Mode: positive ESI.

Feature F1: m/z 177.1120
97.0626|15  136.9639|8  141.0284|22  141.0924|100 [C8H13O2+ (loss of 2 H2O)]  143.1004|6  159.1062|45  177.1128|17 [C8H17O4+ (precursor)]
Result: Tentative composition C8H17O4+. Confidence 0.82. Eluted at 1.1 min.
Ranked candidates for C8H16O4 [M+H]+: 20% 2,3,5,6-tetramethyl-1,4-dioxane-2,5-diol, CC1OC(C)(O)C(C)OC1(C)O; 4% 3,3,6,6-tetramethyl-1,4-dioxane-2,5-diol, CC1(C)OC(O)C(C)(C)OC1O; 76% other

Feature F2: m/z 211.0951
95.0819|4  105.0322|16 [C7H5O+ benzoyl]  105.9998|5  132.0614|3  135.0795|3  144.9571|4  149.0146|4  149.0592|100 [C9H9O2+ (loss of C2H6O2)]  150.0682|11  183.0968|4  187.0354|2  193.1253|2  200.9743|4  207.0516|4  211.0952|10 [C11H15O4+ (precursor)]
Result: Likely 2-(2-Hydroxyethoxy)ethyl benzoate, O=C(OCCOCCO)c1ccccc1 (C11H14O4, [M+H]+). A better scan would help confirm this. Confidence 0.76. Eluted at 1.2 min.
Ranked candidates for C11H14O4 [M+H]+: 76% 2-(2-Hydroxyethoxy)ethyl benzoate, O=C(OCCOCCO)c1ccccc1; 24% other

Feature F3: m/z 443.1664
105.0385|12  133.0771|15  172.9595|17  177.0057|9  225.1178|11  233.0155|7  233.0795|100  234.0727|19  236.0199|4  261.0909|11 [C16H14NaO2+ (loss of C6H14O6)]  271.0866|19  273.0610|9  277.0374|9 [C13H9O7+ (loss of C9H19NaO)]  318.0717|12  334.1680|5  345.1720|11 [C20H25O5+ (loss of C2H3NaO3)]  360.9473|7  389.1537|7 [C19H26NaO7+ (loss of C3H2O)]  414.1567|12  415.2279|7  421.2223|8  441.3072|7
Result: Ion formula C22H28NaO8+; adduct and structure open. A better scan would help confirm this. Confidence 0.95. Eluted at 1.2 min.

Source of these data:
Organism or sample type: Homo sapiens
Acquired on: maXis
Treatment: decomposition of donor body outdoors
Clinical group: deceased
Method: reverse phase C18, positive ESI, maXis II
Extract: 80% methanol
Material: skin swab
Title: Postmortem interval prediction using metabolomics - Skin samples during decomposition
